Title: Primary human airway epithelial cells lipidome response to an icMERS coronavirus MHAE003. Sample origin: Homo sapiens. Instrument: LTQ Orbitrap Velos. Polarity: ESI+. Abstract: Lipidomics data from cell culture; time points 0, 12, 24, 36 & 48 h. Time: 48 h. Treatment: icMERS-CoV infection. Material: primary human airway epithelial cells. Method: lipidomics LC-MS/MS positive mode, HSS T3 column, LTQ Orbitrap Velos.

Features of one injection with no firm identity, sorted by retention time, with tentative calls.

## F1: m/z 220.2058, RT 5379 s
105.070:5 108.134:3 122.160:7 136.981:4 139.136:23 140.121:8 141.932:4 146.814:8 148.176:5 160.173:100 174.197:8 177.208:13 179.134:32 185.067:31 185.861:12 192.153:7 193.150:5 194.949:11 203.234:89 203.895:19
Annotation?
By mass alone: 105.070 C8H9+.

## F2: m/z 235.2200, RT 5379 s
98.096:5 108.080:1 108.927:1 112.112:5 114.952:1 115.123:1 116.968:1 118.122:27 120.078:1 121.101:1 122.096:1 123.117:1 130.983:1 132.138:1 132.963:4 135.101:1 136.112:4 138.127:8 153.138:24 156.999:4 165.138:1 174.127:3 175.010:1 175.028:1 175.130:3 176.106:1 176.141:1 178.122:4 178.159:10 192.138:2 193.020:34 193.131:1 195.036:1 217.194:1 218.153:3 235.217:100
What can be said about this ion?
Unassigned.

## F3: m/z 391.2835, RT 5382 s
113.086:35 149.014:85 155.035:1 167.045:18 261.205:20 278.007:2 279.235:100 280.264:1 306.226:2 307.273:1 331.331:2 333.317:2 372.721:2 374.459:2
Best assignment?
Best ion formula, uncertain: C24H39O4+. A better scan would help confirm this. Much of the strong signal is not assigned to this ion.

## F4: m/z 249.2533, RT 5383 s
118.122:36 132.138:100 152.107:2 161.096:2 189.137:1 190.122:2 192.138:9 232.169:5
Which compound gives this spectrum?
By mass alone: 132.138 C7H18NO+, 118.122 C6H16NO+.

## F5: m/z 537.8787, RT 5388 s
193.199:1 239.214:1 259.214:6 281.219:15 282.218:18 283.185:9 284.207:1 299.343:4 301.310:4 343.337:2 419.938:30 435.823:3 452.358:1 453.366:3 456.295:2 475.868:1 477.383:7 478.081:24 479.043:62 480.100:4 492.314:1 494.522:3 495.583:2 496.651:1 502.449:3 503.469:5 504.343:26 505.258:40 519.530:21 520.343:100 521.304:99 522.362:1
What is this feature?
Reads as inorganic or metal-containing ion. A better scan would help confirm this. (p = 0.78)

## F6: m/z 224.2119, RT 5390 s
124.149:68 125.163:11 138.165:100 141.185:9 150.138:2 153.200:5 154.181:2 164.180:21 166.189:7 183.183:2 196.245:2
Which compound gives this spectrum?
Ion formula C13H26N3+; adduct and structure open. A better scan would help confirm this. Much of the strong signal is not assigned to this ion.

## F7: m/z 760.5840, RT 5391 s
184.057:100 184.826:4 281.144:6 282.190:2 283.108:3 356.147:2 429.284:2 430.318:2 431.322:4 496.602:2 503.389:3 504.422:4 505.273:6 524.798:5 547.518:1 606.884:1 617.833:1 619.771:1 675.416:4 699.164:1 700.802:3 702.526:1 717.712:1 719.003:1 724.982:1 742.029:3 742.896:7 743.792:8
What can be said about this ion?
Best ion formula, uncertain: C42H83NO8P+.

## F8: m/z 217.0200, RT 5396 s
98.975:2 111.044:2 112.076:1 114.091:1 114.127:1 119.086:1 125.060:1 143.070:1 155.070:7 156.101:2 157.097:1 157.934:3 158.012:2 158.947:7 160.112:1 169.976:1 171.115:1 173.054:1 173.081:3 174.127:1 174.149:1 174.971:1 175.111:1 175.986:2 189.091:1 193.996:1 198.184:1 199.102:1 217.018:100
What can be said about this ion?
Unknown.

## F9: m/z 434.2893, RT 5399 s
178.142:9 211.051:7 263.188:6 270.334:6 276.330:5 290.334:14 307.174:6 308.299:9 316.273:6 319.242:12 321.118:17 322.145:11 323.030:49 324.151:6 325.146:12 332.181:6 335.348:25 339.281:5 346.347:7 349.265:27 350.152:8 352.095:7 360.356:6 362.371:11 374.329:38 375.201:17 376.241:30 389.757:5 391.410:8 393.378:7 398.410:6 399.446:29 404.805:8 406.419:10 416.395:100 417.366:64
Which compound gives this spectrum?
Best ion formula, uncertain: C25H40NO5+. A better scan would help confirm this. Much of the strong signal is not assigned to this ion.
